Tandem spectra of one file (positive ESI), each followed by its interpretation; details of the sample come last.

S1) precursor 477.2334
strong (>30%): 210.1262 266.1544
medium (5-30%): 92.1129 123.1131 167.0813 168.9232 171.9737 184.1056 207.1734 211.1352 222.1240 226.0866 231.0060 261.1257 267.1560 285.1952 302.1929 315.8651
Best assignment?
[M+H]+ of C29H33ClN2O2; best candidate, uncertain: Loperamide, CN(C)C(=O)C(CCN1CCC(O)(c2ccc(Cl)cc2)CC1)(c1ccccc1)c1ccccc1. Likely class: Benzene and substituted derivatives. (p = 0.61). It comes off at 4.4 min.
Fragment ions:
- 207.1734: C14H23O+
- 222.1240: C10H21ClNO2+
- 226.0866: C14H12NO2+
- 261.1257: C19H17O+
- 266.1544: C18H20NO+
- 302.1929: C22H24N+
Chance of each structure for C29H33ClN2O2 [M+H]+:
- 61% Loperamide, CN(C)C(=O)C(CCN1CCC(O)(c2ccc(Cl)cc2)CC1)(c1ccccc1)c1ccccc1
- 39% something else

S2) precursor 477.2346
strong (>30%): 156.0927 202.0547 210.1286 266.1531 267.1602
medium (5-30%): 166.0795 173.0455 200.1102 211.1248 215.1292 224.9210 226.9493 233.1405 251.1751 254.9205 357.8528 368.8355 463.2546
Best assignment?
[M+H]+ of C29H33ClN2O2; best candidate, uncertain: Loperamide, CN(C)C(=O)C(CCN1CCC(O)(c2ccc(Cl)cc2)CC1)(c1ccccc1)c1ccccc1. Likely class: Benzene and substituted derivatives. (p = 0.61). It comes off at 4.4 min.
Fragment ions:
- 173.0455: C7H10ClN2O+
- 210.1286: C15H16N+
- 215.1292: C11H20ClN2+
- 233.1405: C11H22ClN2O+
- 266.1531: C18H20NO+
- 267.1602: C15H24ClN2+
Chance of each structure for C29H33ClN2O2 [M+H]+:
- 61% Loperamide, CN(C)C(=O)C(CCN1CCC(O)(c2ccc(Cl)cc2)CC1)(c1ccccc1)c1ccccc1
- 39% something else

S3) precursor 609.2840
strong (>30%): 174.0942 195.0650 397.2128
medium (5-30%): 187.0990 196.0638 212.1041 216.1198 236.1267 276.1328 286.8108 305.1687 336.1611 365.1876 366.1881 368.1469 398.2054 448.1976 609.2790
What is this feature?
[M+H]+ of C33H40N2O9, probably Reserpine, COC(=O)C1C2CC3c4[nH]c5cc(OC)ccc5c4CCN3CC2CC(OC(=O)c2cc(OC)c(OC)c(OC)c2)C1OC. (p = 0.72). It comes off at 4.4 min.
Fragment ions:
- 195.0650: C10H11O4+
- 216.1198: C10H18NO4+
- 236.1267: C13H18NO3+
- 305.1687: C13H25N2O6+
- 368.1469: C21H22NO5+
- 448.1976: C23H30NO8+
- 609.2790: C33H41N2O9+ (precursor)
Chance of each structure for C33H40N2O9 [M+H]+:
- 72% Reserpine, COC(=O)C1C2CC3c4[nH]c5cc(OC)ccc5c4CCN3CC2CC(OC(=O)c2cc(OC)c(OC)c(OC)c2)C1OC
- 20% Methoserpidine, COC(=O)C1C2CC3c4[nH]c5ccc(OC)cc5c4CCN3CC2CC(OC(=O)c2cc(OC)c(OC)c(OC)c2)C1OC
- 8% something else

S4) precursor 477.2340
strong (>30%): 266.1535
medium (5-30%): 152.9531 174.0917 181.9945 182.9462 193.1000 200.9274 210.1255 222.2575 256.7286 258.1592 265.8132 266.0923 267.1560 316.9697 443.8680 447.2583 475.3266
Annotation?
[M+H]+ of C29H33ClN2O2; best candidate, uncertain: Loperamide, CN(C)C(=O)C(CCN1CCC(O)(c2ccc(Cl)cc2)CC1)(c1ccccc1)c1ccccc1. It comes off at 4.4 min.

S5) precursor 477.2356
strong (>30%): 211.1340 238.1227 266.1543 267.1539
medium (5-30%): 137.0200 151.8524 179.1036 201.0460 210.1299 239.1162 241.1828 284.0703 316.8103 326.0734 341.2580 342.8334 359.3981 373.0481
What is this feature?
Ion formula C29H34ClN2O2+; adduct and structure open. A better scan would help confirm this. Some main peaks are unassigned, so the spectrum may be mixed. It comes off at 4.5 min.

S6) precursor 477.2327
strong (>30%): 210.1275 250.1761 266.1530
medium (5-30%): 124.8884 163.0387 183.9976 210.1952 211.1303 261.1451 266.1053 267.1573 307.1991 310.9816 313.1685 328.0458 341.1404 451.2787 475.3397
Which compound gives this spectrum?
[M+H]+ of C29H33ClN2O2; best candidate, uncertain: Loperamide, CN(C)C(=O)C(CCN1CCC(O)(c2ccc(Cl)cc2)CC1)(c1ccccc1)c1ccccc1. Likely class: Benzene and substituted derivatives. (p = 0.61). It comes off at 4.5 min.
Fragment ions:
- 210.1275: C15H16N+
- 266.1530: C18H20NO+
- 341.1404: C20H22ClN2O+
Chance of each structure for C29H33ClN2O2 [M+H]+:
- 61% Loperamide, CN(C)C(=O)C(CCN1CCC(O)(c2ccc(Cl)cc2)CC1)(c1ccccc1)c1ccccc1
- 39% something else

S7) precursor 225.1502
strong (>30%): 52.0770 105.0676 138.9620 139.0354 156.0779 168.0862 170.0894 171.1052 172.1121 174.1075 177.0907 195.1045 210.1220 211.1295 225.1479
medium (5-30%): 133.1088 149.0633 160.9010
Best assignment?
Ion formula probably C13H21O3+. A better scan would help confirm this. Some main peaks are unassigned, so the spectrum may be mixed. It comes off at 4.7 min.

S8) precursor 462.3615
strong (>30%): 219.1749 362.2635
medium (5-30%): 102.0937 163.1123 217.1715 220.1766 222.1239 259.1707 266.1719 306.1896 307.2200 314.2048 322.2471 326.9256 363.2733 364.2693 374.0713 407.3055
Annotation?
Ion formula probably C28H48NO4+. A better scan would help confirm this. It comes off at 4.7 min.

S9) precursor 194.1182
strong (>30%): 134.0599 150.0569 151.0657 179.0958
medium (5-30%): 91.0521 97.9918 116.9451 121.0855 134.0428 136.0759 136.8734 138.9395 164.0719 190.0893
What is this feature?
Ion formula C11H16NO2+; adduct and structure open. Some main peaks are unassigned, so the spectrum may be mixed. It comes off at 5.1 min.

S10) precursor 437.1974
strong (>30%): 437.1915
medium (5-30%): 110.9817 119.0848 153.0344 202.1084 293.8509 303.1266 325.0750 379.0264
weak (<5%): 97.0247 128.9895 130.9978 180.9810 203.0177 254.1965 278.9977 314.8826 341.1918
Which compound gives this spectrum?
Ion formula probably C24H30NaO6+. Another ion of the same compound would help confirm this. It comes off at 5.2 min.

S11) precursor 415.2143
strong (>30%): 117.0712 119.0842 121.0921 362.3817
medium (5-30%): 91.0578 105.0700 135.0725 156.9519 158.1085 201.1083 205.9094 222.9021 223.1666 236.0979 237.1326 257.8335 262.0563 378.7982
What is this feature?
Ion formula probably C22H32NaO6+. A better scan would help confirm this. Some main peaks are unassigned, so the spectrum may be mixed. It comes off at 5.3 min.

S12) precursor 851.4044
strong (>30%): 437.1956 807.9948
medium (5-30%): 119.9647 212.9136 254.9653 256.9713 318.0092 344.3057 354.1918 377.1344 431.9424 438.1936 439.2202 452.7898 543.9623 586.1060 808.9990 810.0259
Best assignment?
Ion formula probably C48H60NaO12+. A better scan would help confirm this. Some main peaks are unassigned, so the spectrum may be mixed. It comes off at 5.3 min.

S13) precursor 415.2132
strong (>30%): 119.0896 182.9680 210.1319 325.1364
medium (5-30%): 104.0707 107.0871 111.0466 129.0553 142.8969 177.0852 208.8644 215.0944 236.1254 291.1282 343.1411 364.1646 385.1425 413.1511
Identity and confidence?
Ion formula probably C22H32NaO6+. A better scan would help confirm this. Some main peaks are unassigned, so the spectrum may be mixed. It comes off at 5.3 min.

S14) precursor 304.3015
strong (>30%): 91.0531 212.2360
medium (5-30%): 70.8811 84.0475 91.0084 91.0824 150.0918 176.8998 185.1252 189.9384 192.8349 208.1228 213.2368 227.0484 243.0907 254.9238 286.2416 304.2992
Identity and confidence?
Ion formula probably C21H38N+. Some main peaks are unassigned, so the spectrum may be mixed. It comes off at 5.4 min.

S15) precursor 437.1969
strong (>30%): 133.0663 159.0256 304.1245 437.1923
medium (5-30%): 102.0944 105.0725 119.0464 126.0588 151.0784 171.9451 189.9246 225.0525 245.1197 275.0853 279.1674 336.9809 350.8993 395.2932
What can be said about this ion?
Ion formula probably C24H30NaO6+. Another ion of the same compound would help confirm this. Some main peaks are unassigned, so the spectrum may be mixed. It comes off at 5.5 min.

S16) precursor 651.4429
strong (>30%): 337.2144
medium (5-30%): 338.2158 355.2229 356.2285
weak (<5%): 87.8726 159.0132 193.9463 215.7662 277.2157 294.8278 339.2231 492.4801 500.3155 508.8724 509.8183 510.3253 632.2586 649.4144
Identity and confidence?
Ion formula probably C42H60NaO4+. Another ion of the same compound would help confirm this. (p = 0.85). It comes off at 5.6 min.

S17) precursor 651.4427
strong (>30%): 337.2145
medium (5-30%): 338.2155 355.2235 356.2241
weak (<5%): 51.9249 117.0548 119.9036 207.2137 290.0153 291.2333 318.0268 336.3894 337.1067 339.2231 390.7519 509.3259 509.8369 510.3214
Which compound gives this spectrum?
Ion formula probably C42H60NaO4+. Another ion of the same compound would help confirm this. (p = 0.86). It comes off at 5.6 min.

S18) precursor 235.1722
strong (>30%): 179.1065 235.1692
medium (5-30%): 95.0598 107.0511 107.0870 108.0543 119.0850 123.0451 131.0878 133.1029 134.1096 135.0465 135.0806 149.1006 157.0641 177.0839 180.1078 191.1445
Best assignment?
Ion formula C15H23O2+; adduct and structure open. A better scan would help confirm this. (p = 0.90). It comes off at 5.8 min.
Fragment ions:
- 107.0870: C8H11+
- 119.0850: C9H11+
- 123.0451: C7H7O2+
- 135.0806: C9H11O+
- 179.1065: C11H15O2+ (C4H8 lost)
- 191.1445: C13H19O+ (C2H4O lost)
- 235.1692: C15H23O2+ (precursor)

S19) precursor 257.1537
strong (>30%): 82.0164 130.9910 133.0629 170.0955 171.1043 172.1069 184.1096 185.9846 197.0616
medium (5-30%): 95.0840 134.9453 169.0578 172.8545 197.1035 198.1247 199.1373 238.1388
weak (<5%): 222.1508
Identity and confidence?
Ion formula probably C15H22NaO2+. Another ion of the same compound would help confirm this. Some main peaks are unassigned, so the spectrum may be mixed. It comes off at 5.8 min.

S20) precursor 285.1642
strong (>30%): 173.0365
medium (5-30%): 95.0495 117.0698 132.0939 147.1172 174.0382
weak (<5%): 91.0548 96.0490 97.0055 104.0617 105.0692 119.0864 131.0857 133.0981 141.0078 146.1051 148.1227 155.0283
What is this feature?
Ion formula probably C15H26O3P+. A better scan would help confirm this. (p = 0.71). It comes off at 5.9 min.
Fragment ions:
- 117.0698: C9H9+
- 119.0864: C9H11+
- 147.1172: C11H15+
- 173.0365: C7H10O3P+

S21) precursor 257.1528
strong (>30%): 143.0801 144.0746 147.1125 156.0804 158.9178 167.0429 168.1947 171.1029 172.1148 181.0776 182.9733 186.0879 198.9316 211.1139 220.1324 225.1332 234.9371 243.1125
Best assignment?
Ion formula C15H22NaO2+; adduct and structure open. Another ion of the same compound would help confirm this. Some main peaks are unassigned, so the spectrum may be mixed. It comes off at 5.9 min.

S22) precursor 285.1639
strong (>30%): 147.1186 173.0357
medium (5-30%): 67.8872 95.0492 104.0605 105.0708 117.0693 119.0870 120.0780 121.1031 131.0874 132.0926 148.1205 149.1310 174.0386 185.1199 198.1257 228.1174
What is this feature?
Ion C15H26O3P+, likely [M+H]+ of C15H25O3P; structure open. Likely class: Benzene and substituted derivatives. A better scan would help confirm this. (p = 0.90). It comes off at 5.9 min.
Fragment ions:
- 105.0708: C8H9+
- 117.0693: C9H9+
- 119.0870: C9H11+
- 149.1310: C11H17+
- 173.0357: C7H10O3P+

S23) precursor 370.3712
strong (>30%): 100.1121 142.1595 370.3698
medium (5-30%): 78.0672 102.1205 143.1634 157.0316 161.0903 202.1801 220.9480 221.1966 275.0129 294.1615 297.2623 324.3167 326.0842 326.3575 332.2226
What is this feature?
Ion formula probably C23H48NO2+. A better scan would help confirm this. Some main peaks are unassigned, so the spectrum may be mixed. It comes off at 6.0 min.

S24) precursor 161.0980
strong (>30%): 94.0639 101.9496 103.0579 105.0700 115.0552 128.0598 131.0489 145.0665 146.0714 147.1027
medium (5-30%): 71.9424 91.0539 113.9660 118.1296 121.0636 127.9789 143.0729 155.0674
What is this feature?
Ion formula C11H13O+; adduct and structure open. A better scan would help confirm this. Some main peaks are unassigned, so the spectrum may be mixed. It comes off at 6.0 min.

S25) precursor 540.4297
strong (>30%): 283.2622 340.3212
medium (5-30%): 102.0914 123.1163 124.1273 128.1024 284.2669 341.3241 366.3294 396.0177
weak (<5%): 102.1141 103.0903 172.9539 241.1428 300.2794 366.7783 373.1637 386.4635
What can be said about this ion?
Ion C31H58NO6+, likely [M+H]+ of C31H57NO6; structure open. Likely class: Fatty Acyls. (p = 0.78). It comes off at 6.1 min.
Fragment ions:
- 102.0914: C5H12NO+
- 123.1163: C9H15+
- 241.1428: C13H21O4+
- 283.2622: C18H35O2+
- 340.3212: C21H42NO2+
Chance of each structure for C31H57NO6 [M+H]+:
- 23% CCCCCCCCCCCCCCCC(=O)OCCN1C(C)(C)CC(OC(=O)CCC(=O)O)CC1(C)C (in silico)
- 77% something else

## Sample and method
Acquired on: maXis
Sample: extract: methanol; run type: standard; dose: 10 µM
Dataset: NIH Pharmacologically Active Library
